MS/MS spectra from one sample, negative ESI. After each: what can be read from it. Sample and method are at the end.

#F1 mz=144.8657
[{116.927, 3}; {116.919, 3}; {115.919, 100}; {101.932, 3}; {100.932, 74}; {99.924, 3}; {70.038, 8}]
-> Reads as inorganic or metal-containing ion. The spectrum may be mixed. It comes off at 3.1 min. Collision energy 21.5.

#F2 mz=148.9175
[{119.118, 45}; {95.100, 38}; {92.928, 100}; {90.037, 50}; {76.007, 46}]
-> Reads as inorganic or metal-containing ion. A better scan would help confirm this. It comes off at 3.0 min. Collision energy 21.5.

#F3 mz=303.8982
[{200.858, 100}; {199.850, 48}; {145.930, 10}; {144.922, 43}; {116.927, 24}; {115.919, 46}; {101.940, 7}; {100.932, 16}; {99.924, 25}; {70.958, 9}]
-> Reads as inorganic or metal-containing ion. It comes off at 3.0 min. Collision energy 21.5.

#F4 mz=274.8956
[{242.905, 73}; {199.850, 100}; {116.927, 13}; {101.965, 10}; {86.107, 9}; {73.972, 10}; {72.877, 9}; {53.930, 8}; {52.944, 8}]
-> Reads as inorganic or metal-containing ion. It comes off at 3.0 min. Collision energy 21.5.

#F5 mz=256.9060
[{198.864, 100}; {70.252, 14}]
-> Reads as inorganic or metal-containing ion. A better scan would help confirm this. It comes off at 3.0 min. Collision energy 21.5.

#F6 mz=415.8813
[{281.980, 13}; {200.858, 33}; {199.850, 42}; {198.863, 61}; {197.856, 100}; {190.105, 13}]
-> Reads as inorganic or metal-containing ion. It comes off at 3.0 min. Collision energy 21.5.

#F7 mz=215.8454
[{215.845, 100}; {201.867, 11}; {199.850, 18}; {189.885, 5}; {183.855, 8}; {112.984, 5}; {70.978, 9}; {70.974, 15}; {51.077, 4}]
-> Reads as inorganic or metal-containing ion. It comes off at 3.0 min. Collision energy 21.5.

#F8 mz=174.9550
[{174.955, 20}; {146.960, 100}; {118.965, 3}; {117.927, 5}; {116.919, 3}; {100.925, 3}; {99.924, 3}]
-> Reads as inorganic or metal-containing ion. It comes off at 2.9 min. Collision energy 21.5.

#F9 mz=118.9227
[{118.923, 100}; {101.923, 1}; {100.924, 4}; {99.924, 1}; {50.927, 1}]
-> Reads as inorganic or metal-containing ion. It comes off at 3.0 min. Collision energy 21.5.

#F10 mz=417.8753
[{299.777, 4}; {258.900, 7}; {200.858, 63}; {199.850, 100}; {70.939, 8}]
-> Reads as inorganic or metal-containing ion. It comes off at 3.1 min. Collision energy 21.5.

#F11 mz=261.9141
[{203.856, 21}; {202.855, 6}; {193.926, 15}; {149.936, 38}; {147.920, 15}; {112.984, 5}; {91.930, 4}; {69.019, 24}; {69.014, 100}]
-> Reads as inorganic or metal-containing ion. A better scan would help confirm this. It comes off at 3.1 min. Collision energy 21.5.

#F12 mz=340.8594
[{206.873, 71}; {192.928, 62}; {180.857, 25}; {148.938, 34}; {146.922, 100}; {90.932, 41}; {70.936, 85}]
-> Reads as inorganic or metal-containing ion. It comes off at 3.1 min. Collision energy 21.5.

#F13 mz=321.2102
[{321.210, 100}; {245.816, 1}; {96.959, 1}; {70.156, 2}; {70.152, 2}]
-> Best ion formula, uncertain: C16H33O4S-. A better scan would help confirm this. It comes off at 2.9 min. Collision energy 21.5.

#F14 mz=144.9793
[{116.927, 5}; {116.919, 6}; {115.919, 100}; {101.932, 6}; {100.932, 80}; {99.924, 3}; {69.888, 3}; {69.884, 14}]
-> Reads as inorganic or metal-containing ion. The spectrum may be mixed. It comes off at 3.0 min. Collision energy 21.5.

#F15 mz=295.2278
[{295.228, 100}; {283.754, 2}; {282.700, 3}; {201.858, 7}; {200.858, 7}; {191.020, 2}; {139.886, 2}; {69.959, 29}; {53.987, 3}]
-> Best ion formula, uncertain: C18H31O3-. It comes off at 3.0 min. Collision energy 21.5.

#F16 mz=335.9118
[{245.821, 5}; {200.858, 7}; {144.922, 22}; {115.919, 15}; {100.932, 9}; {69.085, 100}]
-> Reads as inorganic or metal-containing ion. It comes off at 3.0 min. Collision energy 21.5.

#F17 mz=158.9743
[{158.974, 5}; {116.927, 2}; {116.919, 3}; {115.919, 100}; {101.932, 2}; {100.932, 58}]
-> Reads as inorganic or metal-containing ion. It comes off at 2.9 min. Collision energy 21.5.

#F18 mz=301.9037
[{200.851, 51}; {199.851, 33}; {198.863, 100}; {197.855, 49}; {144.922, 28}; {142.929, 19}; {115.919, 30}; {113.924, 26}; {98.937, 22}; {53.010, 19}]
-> Reads as inorganic or metal-containing ion. It comes off at 3.1 min. Collision energy 21.5.

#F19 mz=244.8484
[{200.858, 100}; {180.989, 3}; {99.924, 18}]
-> Reads as inorganic or metal-containing ion. A better scan would help confirm this. It comes off at 3.1 min. Collision energy 21.5.

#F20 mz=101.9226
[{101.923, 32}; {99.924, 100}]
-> Reads as inorganic or metal-containing ion. The spectrum may be mixed. It comes off at 2.9 min. Collision energy 21.5.

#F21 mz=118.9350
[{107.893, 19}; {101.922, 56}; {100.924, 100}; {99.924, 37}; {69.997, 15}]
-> Reads as inorganic or metal-containing ion. A better scan would help confirm this. The spectrum may be mixed. It comes off at 2.9 min. Collision energy 21.5.

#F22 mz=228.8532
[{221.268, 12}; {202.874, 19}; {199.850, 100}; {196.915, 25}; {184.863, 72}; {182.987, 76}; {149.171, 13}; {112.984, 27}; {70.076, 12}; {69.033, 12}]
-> Reads as inorganic or metal-containing ion. It comes off at 3.0 min. Collision energy 21.5.

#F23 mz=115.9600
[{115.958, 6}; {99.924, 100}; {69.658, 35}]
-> Reads as inorganic or metal-containing ion. A better scan would help confirm this. The spectrum may be mixed. It comes off at 3.0 min. Collision energy 21.5.

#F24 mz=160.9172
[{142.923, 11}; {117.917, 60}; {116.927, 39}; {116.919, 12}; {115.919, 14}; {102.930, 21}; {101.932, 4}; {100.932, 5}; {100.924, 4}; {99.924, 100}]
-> Reads as inorganic or metal-containing ion. The spectrum may be mixed. It comes off at 3.0 min. Collision energy 21.5.

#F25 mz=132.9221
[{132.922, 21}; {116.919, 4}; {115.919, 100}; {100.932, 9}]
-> Reads as inorganic or metal-containing ion. A better scan would help confirm this. It comes off at 2.9 min. Collision energy 21.5.

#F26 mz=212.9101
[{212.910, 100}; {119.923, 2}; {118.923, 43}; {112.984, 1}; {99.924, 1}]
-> Reads as inorganic or metal-containing ion. It comes off at 3.1 min. Collision energy 21.5.

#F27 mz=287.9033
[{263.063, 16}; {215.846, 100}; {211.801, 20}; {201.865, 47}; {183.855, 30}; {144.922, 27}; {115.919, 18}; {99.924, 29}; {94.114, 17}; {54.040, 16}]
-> Reads as inorganic or metal-containing ion. It comes off at 3.0 min. Collision energy 21.5.

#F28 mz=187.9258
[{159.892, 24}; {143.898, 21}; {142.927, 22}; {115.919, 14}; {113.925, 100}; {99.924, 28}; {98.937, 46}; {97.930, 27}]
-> Reads as inorganic or metal-containing ion. It comes off at 3.1 min. Collision energy 21.5.

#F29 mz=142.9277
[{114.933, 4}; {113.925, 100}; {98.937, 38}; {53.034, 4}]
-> Reads as inorganic or metal-containing ion. A better scan would help confirm this. It comes off at 3.1 min. Collision energy 21.5.

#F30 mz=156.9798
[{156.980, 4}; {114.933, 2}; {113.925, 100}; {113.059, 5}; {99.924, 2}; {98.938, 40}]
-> Reads as inorganic or metal-containing ion. It comes off at 3.0 min. Collision energy 21.5.

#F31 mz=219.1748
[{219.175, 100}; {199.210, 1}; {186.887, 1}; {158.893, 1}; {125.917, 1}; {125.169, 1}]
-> Reads as inorganic or metal-containing ion. A better scan would help confirm this. It comes off at 3.0 min. Collision energy 21.5.

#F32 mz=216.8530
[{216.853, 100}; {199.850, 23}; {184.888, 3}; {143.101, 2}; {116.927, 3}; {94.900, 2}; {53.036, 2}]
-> Reads as inorganic or metal-containing ion. A better scan would help confirm this. It comes off at 2.9 min. Collision energy 21.5.

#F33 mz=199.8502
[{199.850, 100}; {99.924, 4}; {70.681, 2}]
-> Reads as inorganic or metal-containing ion. A better scan would help confirm this. It comes off at 2.9 min. Collision energy 21.5.

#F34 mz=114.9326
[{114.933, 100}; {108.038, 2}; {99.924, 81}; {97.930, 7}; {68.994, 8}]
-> Reads as inorganic or metal-containing ion. A better scan would help confirm this. It comes off at 2.9 min. Collision energy 21.5.

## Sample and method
Sample origin: Solanum lycopersicum
MS platform: Thermo Q Exactive Plus Orbitrap
Run details: extract: isopropanol/chloroform/methanol lipid extraction; method: C30 reversed phase, negative mode; treatment: control (no waterlogging); material: roots; strain: Moneymaker; chromatography: Reversed phase; Thermo Accucore C30 (150 x 2.1mm,2.6um)
Title: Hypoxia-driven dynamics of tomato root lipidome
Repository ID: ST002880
